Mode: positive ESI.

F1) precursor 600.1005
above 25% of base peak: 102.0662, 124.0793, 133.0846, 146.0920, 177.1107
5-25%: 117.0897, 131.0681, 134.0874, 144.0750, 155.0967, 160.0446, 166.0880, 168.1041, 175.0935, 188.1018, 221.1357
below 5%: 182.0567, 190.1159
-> Tentative formulas, best first: C28H21F3N3O7S+, score 0.30. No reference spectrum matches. tR 3.1 min.

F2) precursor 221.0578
above 25% of base peak: 107.0615 [C6H7N2+], 108.0674, 185.0823 [C10H9N4+], 186.0882, 187.0912
5-25%: 109.0690, 113.9631, 131.0046, 141.9541, 147.9948, 159.0798, 160.0033, 168.0569, 169.0676, 170.0672, 184.0744, 219.0383, 221.0552
-> Ion C10H10ClN4+, likely [M+H]+ of C10H9ClN4; structure open. Confidence 0.79. tR 0.6 min.

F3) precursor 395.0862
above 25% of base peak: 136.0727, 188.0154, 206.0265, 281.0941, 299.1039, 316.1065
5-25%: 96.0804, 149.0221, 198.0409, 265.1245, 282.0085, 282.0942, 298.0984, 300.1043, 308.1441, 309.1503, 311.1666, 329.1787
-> Small ions: 96.0804 C6H10N+. No formula scored well. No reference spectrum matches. tR 1.1 min.

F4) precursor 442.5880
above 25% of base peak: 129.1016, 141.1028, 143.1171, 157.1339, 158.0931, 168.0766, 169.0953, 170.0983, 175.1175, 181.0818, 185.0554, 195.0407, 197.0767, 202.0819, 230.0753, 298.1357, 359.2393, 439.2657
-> Small ions: 157.1339 C8H17N2O+, 141.1028 C7H13N2O+. No formula scored well. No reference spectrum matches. tR 2.5 min.

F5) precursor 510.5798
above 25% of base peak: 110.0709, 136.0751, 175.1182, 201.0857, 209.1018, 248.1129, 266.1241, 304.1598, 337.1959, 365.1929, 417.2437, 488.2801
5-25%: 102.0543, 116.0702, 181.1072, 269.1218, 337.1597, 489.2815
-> Small ions: 116.0702 C5H10NO2+, 102.0543 C4H8NO2+. No formula scored well. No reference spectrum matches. tR 2.4 min.

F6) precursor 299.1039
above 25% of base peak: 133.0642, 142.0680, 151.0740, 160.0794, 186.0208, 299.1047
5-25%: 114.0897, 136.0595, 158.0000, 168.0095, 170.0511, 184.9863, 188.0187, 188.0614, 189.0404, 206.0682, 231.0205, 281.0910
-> Tentative formulas, best first: C13H19N2O4S+, score 0.10. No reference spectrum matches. tR 1.0 min.

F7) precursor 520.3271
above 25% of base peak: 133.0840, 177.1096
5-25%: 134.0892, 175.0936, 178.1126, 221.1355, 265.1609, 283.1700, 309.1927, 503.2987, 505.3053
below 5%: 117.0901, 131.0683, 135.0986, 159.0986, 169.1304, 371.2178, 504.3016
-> Best ion formula, uncertain: C22H50NO12+. This scan alone may not settle the call. Much of the strong signal is not assigned to this ion. tR 2.6 min.

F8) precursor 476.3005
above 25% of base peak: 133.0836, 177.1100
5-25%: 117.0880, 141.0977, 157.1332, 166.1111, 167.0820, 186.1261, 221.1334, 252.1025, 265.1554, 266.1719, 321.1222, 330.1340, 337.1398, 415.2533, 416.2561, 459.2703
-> No formula scored well. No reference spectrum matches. tR 2.6 min.

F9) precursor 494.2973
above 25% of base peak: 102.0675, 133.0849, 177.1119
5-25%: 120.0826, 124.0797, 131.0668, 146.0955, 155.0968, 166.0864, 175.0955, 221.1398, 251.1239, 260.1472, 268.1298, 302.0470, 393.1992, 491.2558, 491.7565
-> No formula scored well. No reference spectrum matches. tR 2.8 min.

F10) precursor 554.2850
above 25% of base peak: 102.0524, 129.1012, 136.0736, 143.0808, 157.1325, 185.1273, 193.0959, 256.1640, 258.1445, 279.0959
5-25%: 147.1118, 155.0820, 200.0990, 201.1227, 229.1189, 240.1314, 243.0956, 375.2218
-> Small ions: 147.1118 C6H15N2O2+. No formula scored well. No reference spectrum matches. tR 2.5 min.

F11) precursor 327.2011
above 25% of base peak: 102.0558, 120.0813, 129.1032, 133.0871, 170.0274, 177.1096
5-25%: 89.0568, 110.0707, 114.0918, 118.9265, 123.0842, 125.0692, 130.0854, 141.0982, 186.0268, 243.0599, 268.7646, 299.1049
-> Small ions: 129.1032 C6H13N2O+, 120.0813 C8H10N+, 114.0918 C6H12NO+, 102.0558 C4H8NO2+. No formula scored well. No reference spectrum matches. tR 2.3 min.

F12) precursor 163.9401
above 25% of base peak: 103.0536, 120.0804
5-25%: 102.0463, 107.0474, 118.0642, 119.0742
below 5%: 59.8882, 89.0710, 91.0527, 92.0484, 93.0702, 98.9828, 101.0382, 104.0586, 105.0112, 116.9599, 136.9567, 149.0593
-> No formula scored well. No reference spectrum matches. tR 0.5 min.

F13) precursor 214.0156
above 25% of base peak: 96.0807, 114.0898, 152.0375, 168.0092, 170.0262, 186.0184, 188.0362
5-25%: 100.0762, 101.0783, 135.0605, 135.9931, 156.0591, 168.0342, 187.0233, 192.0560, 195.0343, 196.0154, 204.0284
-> Best ion formula, uncertain: C8H8NO4S+. Another ion of the same compound would help confirm this. Much of the strong signal is not assigned to this ion. tR 1.0 min.

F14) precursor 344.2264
above 25% of base peak: 133.0847 [C6H13O3+], 177.1115 [C8H17O4+], 327.2010 [C14H31O8+]
5-25%: 120.0651, 132.0967, 142.0252, 147.1110, 155.0840 [C12H11+], 163.0094, 178.1211 [C11H16NO+], 183.0785, 195.1196, 221.1421, 224.1988, 282.2149, 283.1727 [C12H27O7+], 308.1644, 329.2045
-> Tentatively heptaethylene glycol, OCCOCCOCCOCCOCCOCCOCCO (C14H30O8, [M+NH4]+). Confidence 0.58. tR 2.2 min.
Candidates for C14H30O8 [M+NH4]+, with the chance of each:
- heptaethylene glycol, OCCOCCOCCOCCOCCOCCOCCO: 0.58
- not listed: 0.42

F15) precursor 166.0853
above 25% of base peak: 103.0544 [C8H7+], 120.0803 [C8H10N+], 121.0842
5-25%: 91.0528 [C7H7+], 92.0586, 93.0670, 102.0427, 104.0587, 106.0665, 107.0515, 117.0566, 122.9860, 123.0787, 140.9942, 152.0632, 153.0502, 154.9446, 160.0033
-> Ion C9H12NO2+, likely [M+H]+ of C9H11NO2; structure open. Confidence 0.80. tR 0.6 min.

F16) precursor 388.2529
above 25% of base peak: 133.0857 [C6H13O3+ (*CCOCCOCCO)], 177.1117 [C8H17O4+ (*CCOCCOCCOCCO)]
5-25%: 129.0643, 130.0869, 134.0882, 147.1130, 178.1142, 185.1281, 221.1371, 283.1761 [C12H27O7+ (*OCCOCCOCCOCCOCCOCCO)], 327.2014 [C14H31O8+ (*OCCOCCOCCOCCOCCOCCOCCO)], 371.2274 [C16H35O9+], 372.2310
below 5%: 195.1218 [C8H19O5+ (*OCCOCCOCCOCCO)], 205.0883, 239.1484 [C10H23O6+ (*OCCOCCOCCOCCOCCO)], 240.0942, 260.1962
-> [M+NH4]+ of C16H34O9, probably Octaethylene glycol, OCCOCCOCCOCCOCCOCCOCCOCCO. Likely class: Organooxygen compounds. Confidence 0.87. tR 2.4 min.
Candidates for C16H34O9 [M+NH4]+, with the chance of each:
- Octaethylene glycol, OCCOCCOCCOCCOCCOCCOCCOCCO: 0.87
- not listed: 0.13

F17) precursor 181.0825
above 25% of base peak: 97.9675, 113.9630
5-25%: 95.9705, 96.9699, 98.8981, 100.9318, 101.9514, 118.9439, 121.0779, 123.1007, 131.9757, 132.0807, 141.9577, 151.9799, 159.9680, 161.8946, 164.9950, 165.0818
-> Reads as inorganic or metal-containing ion. This scan alone may not settle the call. Confidence 0.78. tR 0.9 min.

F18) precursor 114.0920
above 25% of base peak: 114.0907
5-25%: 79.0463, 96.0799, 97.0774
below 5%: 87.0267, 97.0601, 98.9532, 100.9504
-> Ion formula C6H12NO+; adduct and structure open. This scan alone may not settle the call. tR 0.9 min.

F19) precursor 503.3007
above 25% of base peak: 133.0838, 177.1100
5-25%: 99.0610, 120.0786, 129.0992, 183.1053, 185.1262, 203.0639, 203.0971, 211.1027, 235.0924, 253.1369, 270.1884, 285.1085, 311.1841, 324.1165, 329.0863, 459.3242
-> Best ion formula, uncertain: C22H47O12+. This scan alone may not settle the call. Much of the strong signal is not assigned to this ion. tR 2.6 min.

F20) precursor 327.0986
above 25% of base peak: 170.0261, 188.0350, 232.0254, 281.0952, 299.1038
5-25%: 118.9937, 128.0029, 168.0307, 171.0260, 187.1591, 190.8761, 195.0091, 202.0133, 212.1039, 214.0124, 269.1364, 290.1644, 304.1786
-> Precursor loses CO to 299.1038, CH2O2 to 281.0952. Tentative formulas, best first: C14H19N2O5S+, score 0.19. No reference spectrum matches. tR 1.4 min.

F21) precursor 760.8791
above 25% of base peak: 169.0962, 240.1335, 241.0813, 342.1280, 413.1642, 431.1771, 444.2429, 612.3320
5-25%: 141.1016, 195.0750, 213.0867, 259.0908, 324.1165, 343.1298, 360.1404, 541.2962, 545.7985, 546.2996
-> No formula scored well. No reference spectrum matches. tR 2.4 min.

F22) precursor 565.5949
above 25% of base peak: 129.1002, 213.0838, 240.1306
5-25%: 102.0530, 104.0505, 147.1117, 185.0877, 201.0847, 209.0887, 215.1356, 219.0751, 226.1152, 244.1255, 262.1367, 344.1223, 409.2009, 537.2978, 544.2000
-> Small ions: 147.1117 C6H15N2O2+, 104.0505 C7H6N+. No formula scored well. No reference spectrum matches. tR 2.6 min.

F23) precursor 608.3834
above 25% of base peak: 133.0862 [C6H13O3+ (*CCOCCOCCO)], 177.1121 [C8H17O4+ (*CCOCCOCCOCCO)]
5-25%: 120.0801, 134.0880, 136.0759, 175.0958 [C8H15O4+], 221.1382 [C10H21O5+ (*CCOCCOCCOCCOCCO)], 235.1166 [C10H19O6+], 237.1216, 265.1151, 265.1633 [C12H25O6+ (*CCOCCOCCOCCOCCOCCO)], 327.1998 [C14H31O8+ (*OCCOCCOCCOCCOCCOCCOCCO)], 591.3575 [C26H55O14+], 592.3546 [C25H54NO14+], 608.3859 [C26H58NO14+ (precursor)]
below 5%: 115.0869, 264.1465, 360.7104
-> [M+NH4]+ of C26H54O14, probably HO-PEG13-OH, OCCOCCOCCOCCOCCOCCOCCOCCOCCOCCOCCOCCOCCO. Likely class: Organooxygen compounds. Confidence 0.70. tR 2.7 min.
Candidates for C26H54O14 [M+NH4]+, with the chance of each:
- HO-PEG13-OH, OCCOCCOCCOCCOCCOCCOCCOCCOCCOCCOCCOCCOCCO: 0.70
- not listed: 0.30

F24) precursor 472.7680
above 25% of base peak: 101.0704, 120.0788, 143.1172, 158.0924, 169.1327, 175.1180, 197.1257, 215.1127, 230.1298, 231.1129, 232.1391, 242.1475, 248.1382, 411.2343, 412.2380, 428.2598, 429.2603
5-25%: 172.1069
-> Small ions: 101.0704 C4H9N2O+. No formula scored well. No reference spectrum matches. tR 2.7 min.

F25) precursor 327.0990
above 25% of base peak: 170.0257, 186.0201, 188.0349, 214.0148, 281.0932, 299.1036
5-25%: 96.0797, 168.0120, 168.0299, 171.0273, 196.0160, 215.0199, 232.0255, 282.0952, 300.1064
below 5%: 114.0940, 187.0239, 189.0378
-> Precursor loses CO to 299.1036, CH2O2 to 281.0932. Tentative formulas, best first: C14H19N2O5S+, score 0.42. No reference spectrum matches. tR 0.9 min.

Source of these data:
Sample origin: Homo sapiens
Instrument: maXis
Sample metadata: material: gastrointestinal mucosal biopsy or stool; method: organic extract, maXis
Project: Human dataset
Keywords: Human, Gastrointestinal tract
